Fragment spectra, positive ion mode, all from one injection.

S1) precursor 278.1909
strong (>30%): 278.1905 [C20H24N+ precursor]
medium (5-30%): 233.1329 [C18H17+ (C2H7N lost)] 191.0841 [C15H11+ (C5H13N lost)]
weak (<5%): 234.1355 117.0698 [C9H9+ (C11H15N lost)] 218.1123 179.0838 203.0882 204.0967 105.0710 [C8H9+ (C12H15N lost)] 192.0879 91.0520 206.1031 205.0980 178.0774 193.1049 92.0543 129.0665
Interpretation: The ion is C20H24N+. Likely class: Dibenzocycloheptenes. This scan alone may not settle the call. Confidence 0.95. RT 243 s.

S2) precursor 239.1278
strong (>30%): 163.0750 [C10H11O2+ (C3H8O2 lost)]
medium (5-30%): 105.0346 [C7H5O+ (C6H14O3 lost)] 239.1291 [C13H19O4+ precursor] 156.9943 164.0847 162.0903 132.0772 228.0816
Interpretation: Ion C13H19O4+, likely [M+H]+ of C13H18O4; structure open. Likely class: Benzene and substituted derivatives. Confidence 0.85. RT 243 s.
Candidates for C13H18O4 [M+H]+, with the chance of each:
3-(3-hydroxypropoxy)propyl benzoate, O=C(OCCCOCCCO)c1ccccc1 (17%)
1-(2-hydroxypropoxy)propan-2-yl benzoate, CC(O)COCC(C)OC(=O)c1ccccc1 (9%)
1-(1-hydroxypropan-2-yloxy)propan-2-yl benzoate, CC(CO)OCC(C)OC(=O)c1ccccc1 (7%)
2-(2-hydroxypropoxy)propyl benzoate, CC(O)COC(C)COC(=O)c1ccccc1 (6%)
none of these (61%)

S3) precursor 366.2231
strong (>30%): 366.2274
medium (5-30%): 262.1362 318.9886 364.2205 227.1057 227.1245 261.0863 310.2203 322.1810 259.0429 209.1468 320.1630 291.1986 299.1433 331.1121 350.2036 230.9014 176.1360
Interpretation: Ion formula probably C18H33NNaO5+. This ion alone may not settle the call. RT 244 s.

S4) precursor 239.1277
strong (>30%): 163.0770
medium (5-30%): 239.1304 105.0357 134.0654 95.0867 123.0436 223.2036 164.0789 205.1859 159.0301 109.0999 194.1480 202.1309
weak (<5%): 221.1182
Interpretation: Ion C13H19O4+, likely [M+H]+ of C13H18O4; structure open. RT 245 s.

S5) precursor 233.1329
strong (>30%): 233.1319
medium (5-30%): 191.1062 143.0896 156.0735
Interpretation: Ion formula probably C18H17+. This scan alone may not settle the call. RT 246 s.

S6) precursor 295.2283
strong (>30%): 295.2253 [C18H31O3+ precursor] 277.2162 [C18H29O2+ (H2O lost)] 161.1319 [C12H17+ (C6H14O3 lost)]
medium (5-30%): 137.0971 [C9H13O+ (C9H18O2 lost)] 278.2154 259.2008 139.1082 237.2209 [C16H29O+ (C2H2O2 lost)] 189.1172 221.0723 109.1023 [C8H13+ (C10H18O3 lost)] 96.0843 91.0582 221.1577 95.0843 [C7H11+] 133.1009 [C10H13+ (C8H18O3 lost)] 121.1014 [C9H13+ (C9H18O3 lost)] 155.0976
Interpretation: Ion formula probably C18H31O3+. Confidence 0.69. RT 248 s.

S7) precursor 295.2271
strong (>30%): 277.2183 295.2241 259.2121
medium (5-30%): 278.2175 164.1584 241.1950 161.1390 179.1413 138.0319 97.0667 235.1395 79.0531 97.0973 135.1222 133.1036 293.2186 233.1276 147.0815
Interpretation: The ion is C18H31O3+. RT 250 s.

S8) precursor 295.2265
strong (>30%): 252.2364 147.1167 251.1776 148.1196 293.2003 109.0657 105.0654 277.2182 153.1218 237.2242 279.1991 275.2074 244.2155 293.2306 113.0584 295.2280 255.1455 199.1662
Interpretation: Ion formula probably C18H31O3+. Some main peaks are unassigned, so the spectrum may be mixed. RT 253 s.

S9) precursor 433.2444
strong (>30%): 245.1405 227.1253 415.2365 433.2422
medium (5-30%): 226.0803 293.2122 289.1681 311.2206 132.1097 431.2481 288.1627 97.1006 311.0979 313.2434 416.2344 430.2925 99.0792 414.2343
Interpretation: The ion is C21H37O9+. This scan alone may not settle the call. RT 255 s.

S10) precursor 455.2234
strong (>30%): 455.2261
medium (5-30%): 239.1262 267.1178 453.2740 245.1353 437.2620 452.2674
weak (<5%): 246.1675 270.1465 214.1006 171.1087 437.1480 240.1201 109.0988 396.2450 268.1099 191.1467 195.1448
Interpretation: Ion formula probably C21H36NaO9+. This ion alone may not settle the call. RT 256 s.

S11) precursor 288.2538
strong (>30%): 252.2338 [C16H30NO+ (2 H2O lost)]
medium (5-30%): 270.2426 [C16H32NO2+ (H2O lost)] 222.2252 253.2334 240.2317 [C15H30NO+ (CH4O2 lost)] 250.2201 169.1626 234.2209 [C16H28N+ (3 H2O lost)] 271.2435 232.1999
weak (<5%): 286.2399 153.1249 168.1705 251.2234 123.0801 [C8H11O+ (C8H23NO2 lost)] 125.0977 95.0464
Interpretation: The ion is C16H34NO3+. This scan alone may not settle the call. Confidence 0.92. RT 256 s.

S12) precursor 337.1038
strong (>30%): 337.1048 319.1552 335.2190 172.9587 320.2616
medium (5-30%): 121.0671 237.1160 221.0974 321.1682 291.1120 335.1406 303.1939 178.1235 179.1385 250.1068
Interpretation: Ion formula probably C18H18NaO5+. This ion alone may not settle the call. Some main peaks are unassigned, so the spectrum may be mixed. RT 256 s.

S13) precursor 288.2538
strong (>30%): 252.2307 [C16H30NO+ (2 H2O lost)]
medium (5-30%): 288.2520 [C16H34NO3+ precursor] 253.2308 270.2442 [C16H32NO2+ (H2O lost)] 229.1955 168.1814 217.1984 271.1943 223.2263 167.9962 250.2180 222.2290
weak (<5%): 99.0397 232.1992 234.2142 240.2305 [C15H30NO+ (CH4O2 lost)] 121.0993 135.0174
Interpretation: Ion C16H34NO3+, likely [M+H]+ of C16H33NO3; structure open. Confidence 0.72. RT 258 s.
Candidates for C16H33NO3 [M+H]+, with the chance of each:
2-(hydroxymethyl)-5-undecylpyrrolidine-3,4-diol, CCCCCCCCCCCC1NC(CO)C(O)C1O (8%)
3-hydroxy-N-(2-hydroxyethyl)tetradecanamide, CCCCCCCCCCCC(O)CC(=O)NCCO (in silico) (3%)
none of these (89%)

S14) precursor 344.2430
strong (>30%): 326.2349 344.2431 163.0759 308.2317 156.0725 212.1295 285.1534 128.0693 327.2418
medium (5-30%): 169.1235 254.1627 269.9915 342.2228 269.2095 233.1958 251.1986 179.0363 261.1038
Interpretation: Ion formula probably C18H34NO5+. RT 259 s.

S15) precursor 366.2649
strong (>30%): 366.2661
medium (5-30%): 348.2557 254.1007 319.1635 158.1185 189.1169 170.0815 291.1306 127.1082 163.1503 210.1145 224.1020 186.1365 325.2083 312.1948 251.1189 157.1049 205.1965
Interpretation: Ion formula probably C21H36NO4+. This scan alone may not settle the call. RT 260 s.

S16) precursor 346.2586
strong (>30%): 328.2482 [C18H34NO4+ (H2O lost)] 310.2382 [C18H32NO3+ (2 H2O lost)] 271.2274 [C16H31O3+ (C2H5NO2 lost)]
medium (5-30%): 329.2502 235.2018 207.2161 272.2325 346.2623 [C18H36NO5+ precursor] 254.2214 109.1033 236.2080 109.0669 309.2116 97.1018 [C7H13+] 344.2931 121.0994 76.0427 312.2558
Interpretation: Ion C18H36NO5+, likely [M+H]+ of C18H35NO5; structure open. This scan alone may not settle the call. Confidence 0.73. RT 262 s.

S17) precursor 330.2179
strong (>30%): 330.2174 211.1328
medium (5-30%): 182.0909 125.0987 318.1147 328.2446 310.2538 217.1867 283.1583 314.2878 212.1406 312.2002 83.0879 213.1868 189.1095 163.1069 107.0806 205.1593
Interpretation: Low-mass fragments fit 107.0806 C3H11N2O2+. RT 263 s.

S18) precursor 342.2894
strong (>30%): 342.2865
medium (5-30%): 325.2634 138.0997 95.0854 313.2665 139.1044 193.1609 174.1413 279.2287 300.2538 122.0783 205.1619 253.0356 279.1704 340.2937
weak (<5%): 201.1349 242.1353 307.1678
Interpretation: Mass differences fit NH3 to 325.2634. Low-mass fragments fit 95.0854 C7H11+. RT 264 s.

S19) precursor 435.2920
strong (>30%): 255.2319 [C16H31O2+ (C6H12O6 lost)]
medium (5-30%): 433.2690 237.2161 195.0649 [C10H11O4+] 167.0782 219.2233 156.0692 433.2268 161.0791 416.3123 95.0930 192.1088 417.0879 158.1252 167.1550 185.1542 [C11H21O2+] 377.2071 389.1285
Interpretation: Ion formula probably C22H43O8+. This scan alone may not settle the call. Confidence 0.78. RT 268 s.
Candidates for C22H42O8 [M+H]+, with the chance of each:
16-(beta-glucopyranosyloxy)hexadecanoic acid, O=C(O)CCCCCCCCCCCCCCCOC1OC(CO)C(O)C(O)C1O (14%)
CCCCCCCCCCCC(=O)OCCCCOC1OC(CO)C(O)C(O)C1O (3%)
none of these (83%)

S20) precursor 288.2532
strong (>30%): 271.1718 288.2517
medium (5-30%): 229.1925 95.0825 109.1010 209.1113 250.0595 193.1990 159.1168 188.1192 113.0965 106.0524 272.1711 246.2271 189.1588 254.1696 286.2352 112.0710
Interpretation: Ion formula probably C16H34NO3+. This scan alone may not settle the call. Some main peaks are unassigned, so the spectrum may be mixed. RT 268 s.

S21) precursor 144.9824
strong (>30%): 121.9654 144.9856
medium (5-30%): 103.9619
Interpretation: Likely iron adduct ion: FeC3H7NO2+. Confidence 0.95. RT 269 s.

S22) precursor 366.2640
strong (>30%): 366.2633 [C21H36NO4+ precursor] 348.2549 [C21H34NO3+ (H2O lost)]
medium (5-30%): 158.0827 349.2555 147.1128 330.2075
weak (<5%): 109.1049 173.1327 [C13H17+ (C8H19NO4 lost)] 176.1204 127.0807 218.1581 170.0842 320.2221 [C19H30NO3+ (C2H6O lost)] 223.1131 364.2105 102.0513 108.0850 251.1168
Interpretation: Ion formula probably C21H36NO4+. Confidence 0.60. RT 274 s.

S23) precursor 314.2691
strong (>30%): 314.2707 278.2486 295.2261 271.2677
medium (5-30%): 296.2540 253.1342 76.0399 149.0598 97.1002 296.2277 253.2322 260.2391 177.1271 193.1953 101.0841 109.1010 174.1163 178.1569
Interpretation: Ion formula probably C18H36NO3+. RT 274 s.

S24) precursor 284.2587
strong (>30%): 266.2467 [C17H32NO+ (H2O lost)] 284.2584 [C17H34NO2+ precursor]
medium (5-30%): 267.2471 236.2427 243.2301 [C15H31O2+ (C2H3N lost)] 135.1190 95.0878 85.1012 [C6H13+ (C11H21NO2 lost)] 250.2118 264.2313 244.2345 107.0861 [C8H11+ (C9H23NO2 lost)] 282.2796 93.0712 [C7H9+ (C10H25NO2 lost)] 240.2345 185.1927 125.1339 265.2169
Interpretation: Ion formula probably C17H34NO2+. Confidence 0.84. RT 275 s.

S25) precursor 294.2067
strong (>30%): 277.2043 165.0788 294.2059
medium (5-30%): 164.0702 [C9H10NO2+ (C8H18O lost)] 278.2088 166.0827
Interpretation: Ion C17H28NO3+, likely [M+H]+ of C17H27NO3; structure open. Confidence 0.88. RT 275 s.

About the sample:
Organism or sample type: Homo sapiens
Acquired on: maXis
Preparation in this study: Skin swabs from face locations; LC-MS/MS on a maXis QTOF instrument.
This injection: treatment: Colgate facial cleanser; time: day 14, 4 hours after use; material: facial skin swab
Project: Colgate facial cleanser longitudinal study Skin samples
